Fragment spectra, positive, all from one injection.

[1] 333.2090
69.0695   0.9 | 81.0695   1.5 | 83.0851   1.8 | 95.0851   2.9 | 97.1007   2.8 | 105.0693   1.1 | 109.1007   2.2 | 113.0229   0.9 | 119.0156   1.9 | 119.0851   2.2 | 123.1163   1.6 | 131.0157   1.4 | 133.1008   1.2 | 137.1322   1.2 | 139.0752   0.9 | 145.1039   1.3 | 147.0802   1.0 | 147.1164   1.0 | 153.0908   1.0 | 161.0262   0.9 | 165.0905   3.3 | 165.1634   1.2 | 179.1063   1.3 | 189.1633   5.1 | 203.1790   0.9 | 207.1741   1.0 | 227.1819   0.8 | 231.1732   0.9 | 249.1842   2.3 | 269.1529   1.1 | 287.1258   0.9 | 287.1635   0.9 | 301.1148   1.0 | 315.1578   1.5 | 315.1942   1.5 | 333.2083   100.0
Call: By mass alone: 165.1634 C12H21+, 147.1164 C11H15+, 137.1322 C10H17+, 133.1008 C10H13+, 123.1163 C9H15+, 119.0851 C9H11+, 113.0229 C5H5O3+, 109.1007 C8H13+, 105.0693 C8H9+, 97.1007 C7H13+, 95.0851 C7H11+, 83.0851 C6H11+, 81.0695 C6H9+, 69.0695 C5H9+. Elutes at 5.0 min.

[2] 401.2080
74.0600   2.5 C3H8NO+ | 135.0799   7.0 C9H11O+ | 161.0954   5.4 C11H13O+ | 173.0957   11.9 C12H13O+ | 214.1432   3.6 C11H20NO3+ | 234.1116   55.4 C13H16NO3+ | 281.1540   2.4 | 295.1312   3.3 C19H19O3+ | 309.1485   3.0 | 323.1286   2.3 | 327.1600   3.1 | 337.1441   2.7 | 337.1800   2.9 | 341.1061   2.2 | 341.1395   5.2 | 341.1755   3.5 | 355.1539   5.9 | 355.1907   4.5 | 357.1709   2.4 | 369.1378   3.5 | 383.1497   4.5 | 383.1872   4.9 | 401.2042   100.0 C22H29N2O5+ precursor
Call: C22H29N2O5+; most likely C22H28N2O5 as [M+H]+. No structure assigned. A better scan would help confirm this. Elutes at 5.2 min.
Possible structures for C22H28N2O5 [M+H]+ (probability): CC(Cc1ccc(OCC2CNC(=O)O2)cc1)NCC(O)COc1ccccc1 (in silico), p=16% | something else, p=84%

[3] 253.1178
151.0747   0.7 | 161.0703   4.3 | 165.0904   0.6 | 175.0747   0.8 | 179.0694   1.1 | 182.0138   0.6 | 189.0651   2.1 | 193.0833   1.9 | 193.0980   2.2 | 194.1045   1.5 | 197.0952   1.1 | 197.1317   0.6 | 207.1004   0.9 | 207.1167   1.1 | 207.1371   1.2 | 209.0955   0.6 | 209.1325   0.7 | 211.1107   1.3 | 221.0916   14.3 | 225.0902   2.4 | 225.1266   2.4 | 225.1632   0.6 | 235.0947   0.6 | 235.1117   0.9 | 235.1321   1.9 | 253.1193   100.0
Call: Precursor loses CH4O to 221.0916. Formula candidates: C12H17N2O4+ (46% of fragment height). Elutes at 5.0 min.

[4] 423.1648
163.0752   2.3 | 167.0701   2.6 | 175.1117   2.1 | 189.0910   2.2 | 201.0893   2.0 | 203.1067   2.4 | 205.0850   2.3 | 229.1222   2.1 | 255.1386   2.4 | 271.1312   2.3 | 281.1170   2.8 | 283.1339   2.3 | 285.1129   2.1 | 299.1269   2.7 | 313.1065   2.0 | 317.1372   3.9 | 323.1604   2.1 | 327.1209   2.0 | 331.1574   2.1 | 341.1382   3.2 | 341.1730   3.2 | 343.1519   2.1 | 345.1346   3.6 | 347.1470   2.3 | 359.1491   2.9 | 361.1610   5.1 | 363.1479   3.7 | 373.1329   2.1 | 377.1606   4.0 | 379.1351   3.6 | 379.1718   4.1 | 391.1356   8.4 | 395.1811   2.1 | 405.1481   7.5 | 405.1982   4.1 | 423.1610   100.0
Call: Ion formula C21H27O9+; adduct and structure open. Elutes at 5.2 min.

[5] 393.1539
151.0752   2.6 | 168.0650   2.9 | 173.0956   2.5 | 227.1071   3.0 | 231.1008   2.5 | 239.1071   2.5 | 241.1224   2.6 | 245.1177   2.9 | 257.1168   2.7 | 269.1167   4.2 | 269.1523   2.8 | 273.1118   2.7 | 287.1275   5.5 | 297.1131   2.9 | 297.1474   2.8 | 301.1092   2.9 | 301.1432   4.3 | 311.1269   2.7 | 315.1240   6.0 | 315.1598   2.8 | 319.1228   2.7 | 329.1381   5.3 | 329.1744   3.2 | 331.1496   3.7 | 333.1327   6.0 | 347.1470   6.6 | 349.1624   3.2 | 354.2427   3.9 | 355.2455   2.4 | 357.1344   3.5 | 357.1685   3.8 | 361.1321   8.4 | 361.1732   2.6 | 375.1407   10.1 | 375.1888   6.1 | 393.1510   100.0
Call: Ion formula probably C20H25O8+. Elutes at 5.1 min.

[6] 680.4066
59.0494   4.7 C3H7O+ | 87.0435   15.6 C4H7O2+ | 89.0591   37.3 C4H9O2+ | 113.0596   6.0 C6H9O2+ | 117.0540   100.0 C5H9O3+ | 117.0911   4.0 C6H13O2+ | 131.0704   5.1 C6H11O3+ | 133.0852   37.2 C6H13O3+ | 161.0804   9.0 C7H13O4+ | 177.1125   6.3
Call: [M+NH4]+ of C29H58O16; best candidate, uncertain: COC(=O)COCCOCCOCCOCCOCCOCCOCCOCCOCCOCCOCCOCCOCCO. Class: Carboxylic acids and derivatives. Elutes at 4.9 min.
Possible structures for C29H58O16 [M+NH4]+ (probability): COC(=O)COCCOCCOCCOCCOCCOCCOCCOCCOCCOCCOCCOCCOCCO, p=67% | O=C(O)CCOCCOCCOCCOCCOCCOCCOCCOCCOCCOCCOCCOCCOCCO, p=3% | something else, p=30%

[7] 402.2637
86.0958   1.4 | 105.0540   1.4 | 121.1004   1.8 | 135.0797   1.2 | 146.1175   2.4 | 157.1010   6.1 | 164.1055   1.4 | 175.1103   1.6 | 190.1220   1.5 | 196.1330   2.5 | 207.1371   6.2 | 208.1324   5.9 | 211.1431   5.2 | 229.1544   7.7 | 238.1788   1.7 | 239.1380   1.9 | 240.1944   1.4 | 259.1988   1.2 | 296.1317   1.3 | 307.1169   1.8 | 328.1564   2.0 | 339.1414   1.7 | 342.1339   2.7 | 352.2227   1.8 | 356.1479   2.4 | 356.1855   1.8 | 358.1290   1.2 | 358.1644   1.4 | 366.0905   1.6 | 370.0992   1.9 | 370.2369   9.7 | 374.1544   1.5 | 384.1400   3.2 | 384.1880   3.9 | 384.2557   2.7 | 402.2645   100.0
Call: Precursor loses CH4O to 370.2369. By mass alone: 157.1010 C12H13+, 135.0797 C9H11O+, 121.1004 C9H13+, 105.0540 C4H9O3+, 86.0958 C5H12N+. Elutes at 5.0 min.

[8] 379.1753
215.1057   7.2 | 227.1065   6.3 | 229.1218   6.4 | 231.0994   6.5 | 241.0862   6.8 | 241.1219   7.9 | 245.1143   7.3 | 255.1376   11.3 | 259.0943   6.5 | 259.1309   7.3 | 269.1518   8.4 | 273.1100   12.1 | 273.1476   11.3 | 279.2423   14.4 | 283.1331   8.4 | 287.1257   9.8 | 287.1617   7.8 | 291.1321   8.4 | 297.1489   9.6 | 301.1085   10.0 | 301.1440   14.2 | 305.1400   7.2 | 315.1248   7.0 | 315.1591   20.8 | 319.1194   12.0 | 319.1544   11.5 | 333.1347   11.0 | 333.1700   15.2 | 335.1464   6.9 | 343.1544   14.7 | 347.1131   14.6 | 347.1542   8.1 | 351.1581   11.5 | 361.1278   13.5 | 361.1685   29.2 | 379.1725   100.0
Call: Ion formula C20H27O7+; adduct and structure open. A better scan would help confirm this. Elutes at 5.2 min.

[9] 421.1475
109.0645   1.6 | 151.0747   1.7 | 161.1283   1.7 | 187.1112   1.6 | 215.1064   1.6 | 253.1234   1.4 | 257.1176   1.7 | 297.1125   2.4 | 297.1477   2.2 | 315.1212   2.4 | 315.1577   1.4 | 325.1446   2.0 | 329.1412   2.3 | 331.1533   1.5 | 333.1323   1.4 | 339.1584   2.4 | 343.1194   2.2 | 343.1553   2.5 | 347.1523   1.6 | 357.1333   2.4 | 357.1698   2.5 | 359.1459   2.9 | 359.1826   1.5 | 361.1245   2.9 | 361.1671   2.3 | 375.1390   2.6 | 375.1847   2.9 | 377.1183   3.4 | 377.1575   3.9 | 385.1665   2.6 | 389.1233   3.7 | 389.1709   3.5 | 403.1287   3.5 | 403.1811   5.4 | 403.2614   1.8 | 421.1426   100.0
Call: Precursor loses C2H4O2 to 361.1245. By mass alone: 151.0747 C9H11O2+, 109.0645 C7H9O+. Elutes at 4.9 min.

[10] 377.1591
205.0842   4.8 C12H13O3+ | 229.1211   4.9 C15H17O2+ | 243.1008   3.6 C15H15O3+ | 243.1375   3.7 C16H19O2+ | 245.1161   3.6 C15H17O3+ | 253.1206   3.5 C17H17O2+ | 255.1371   3.6 C17H19O2+ | 257.1154   5.7 C16H17O3+ | 267.1394   4.2 | 269.1513   3.4 | 271.0953   4.2 C16H15O4+ | 271.1322   7.7 C17H19O3+ | 281.1169   3.8 C18H17O3+ | 285.1100   3.8 | 285.1482   7.3 C18H21O3+ | 289.1422   4.0 C17H21O4+ | 295.1314   3.6 C19H19O3+ | 299.1271   8.7 C18H19O4+ | 299.1630   3.3 C19H23O3+ | 303.1591   4.8 | 313.1427   11.0 C19H21O4+ | 313.1771   3.8 | 315.1561   4.3 | 317.1057   3.5 | 317.1395   10.1 | 331.1544   13.2 | 341.1357   6.1 | 341.1725   3.3 | 344.2219   7.0 | 345.0988   5.3 | 345.1407   8.8 | 345.2218   5.4 | 359.1100   4.0 | 359.1479   16.7 C20H23O6+ | 359.1886   3.6 | 377.1573   100.0 C20H25O7+ precursor
Call: C20H25O7+; most likely C20H24O7 as [M+H]+. No structure assigned. Elutes at 5.1 min.

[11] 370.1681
67.0538   7.3 C5H7+ | 84.0438   50.2 C4H6NO+ | 94.0646   11.9 C6H8N+ | 109.0643   10.8 C7H9O+ | 116.0156   4.6 C4H6NOS+ | 118.0316   9.8 C4H8NOS+ | 127.0748   23.8 C7H11O2+ | 128.0523   100.0 C6H10NS+ | 167.0518   4.3 C9H11OS+ | 184.0783   16.6 C9H14NOS+ | 220.1323   5.5 C13H18NO2+ | 254.1202   5.8 C13H20NO2S+ | 310.1462   8.3 C16H24NO3S+ | 370.1658   15.3 C18H28NO5S+ precursor
Call: C18H28NO5S+; most likely C18H27NO5S as [M+H]+. No structure assigned. Elutes at 5.3 min.

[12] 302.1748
74.0596   10.3 C3H8NO+ | 135.0799   100.0 C9H11O+ | 136.0832   7.2 | 267.1372   19.9 C18H19O2+ | 302.1745   85.0 C18H24NO3+ precursor
Call: [M+H]+ of C18H23NO3; best candidate, uncertain: 4-[2-[4-(3-amino-2-hydroxypropoxy)phenyl]propan-2-yl]phenol, CC(C)(c1ccc(O)cc1)c1ccc(OCC(O)CN)cc1. Class: Benzene and substituted derivatives. Elutes at 5.0 min.
Possible structures (probability): 4-[2-[4-(3-amino-2-hydroxypropoxy)phenyl]propan-2-yl]phenol, CC(C)(c1ccc(O)cc1)c1ccc(OCC(O)CN)cc1 as [M+H]+, p=60% | 4-[2-[4-(oxiran-2-ylmethoxy)phenyl]propan-2-yl]phenol, CC(C)(c1ccc(O)cc1)c1ccc(OCC2CO2)cc1 as [M+NH4]+, p=3% | something else, p=37%

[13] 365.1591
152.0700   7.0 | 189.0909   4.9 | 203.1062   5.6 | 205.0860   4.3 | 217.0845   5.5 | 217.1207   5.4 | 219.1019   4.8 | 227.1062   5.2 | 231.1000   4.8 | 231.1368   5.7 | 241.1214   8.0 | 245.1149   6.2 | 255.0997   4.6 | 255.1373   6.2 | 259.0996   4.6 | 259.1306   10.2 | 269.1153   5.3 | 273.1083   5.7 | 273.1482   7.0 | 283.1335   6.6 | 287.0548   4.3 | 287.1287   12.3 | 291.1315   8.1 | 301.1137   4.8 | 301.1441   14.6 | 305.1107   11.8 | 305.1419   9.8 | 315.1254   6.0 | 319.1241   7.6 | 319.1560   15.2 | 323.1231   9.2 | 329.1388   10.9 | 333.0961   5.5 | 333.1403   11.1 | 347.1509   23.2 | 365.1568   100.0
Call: Ion formula C19H25O7+; adduct and structure open. A better scan would help confirm this. Elutes at 5.0 min.

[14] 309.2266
59.0487   100.0 C3H7O+ | 112.1115   4.4 | 117.0904   64.5 C6H13O2+ | 155.0696   13.0 C8H11O3+ | 175.1321   7.4 C9H19O3+ | 176.1066   6.3 | 203.1063   5.0 | 221.1178   4.4 | 231.1006   7.4 | 245.1187   4.2 | 245.1872   8.2 | 249.1132   6.8 | 263.1294   4.1 | 277.1536   19.0 | 278.2472   13.6 | 281.1156   4.7 | 291.1278   5.4 | 291.1611   4.7 | 292.1202   5.2 | 309.2257   4.6 C15H33O6+ precursor
Call: [M+H]+ of C15H32O6; a weak lead is PPG (5), CC(O)COC(C)COC(C)COC(C)COC(C)CO or something close to it. A better scan would help confirm this. Elutes at 5.0 min.
Possible structures for C15H32O6 [M+H]+ (probability): PPG (5), CC(O)COC(C)COC(C)COC(C)COC(C)CO, p=35% | CC(O)COC(C)COCC(C)OCC(C)OCC(C)O, p=7% | something else, p=58%

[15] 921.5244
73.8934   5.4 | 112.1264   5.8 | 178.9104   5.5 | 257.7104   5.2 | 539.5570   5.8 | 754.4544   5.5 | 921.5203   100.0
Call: Ion formula probably C40H82NaO21+. A better scan would help confirm this. Elutes at 4.9 min.

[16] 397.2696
279.2422   22.5 C17H31N2O+ | 280.2454   2.4 | 297.2527   31.3 C17H33N2O2+ | 298.2555   3.1 | 317.0646   5.1 | 379.2581   9.8 C21H35N2O4+ | 397.2684   100.0 C21H37N2O5+ precursor
Call: Ion formula probably C21H37N2O5+. Elutes at 5.2 min.

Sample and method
Source given for the study: environmental samples
Instrument: LTQ Orbitrap Elite
Material: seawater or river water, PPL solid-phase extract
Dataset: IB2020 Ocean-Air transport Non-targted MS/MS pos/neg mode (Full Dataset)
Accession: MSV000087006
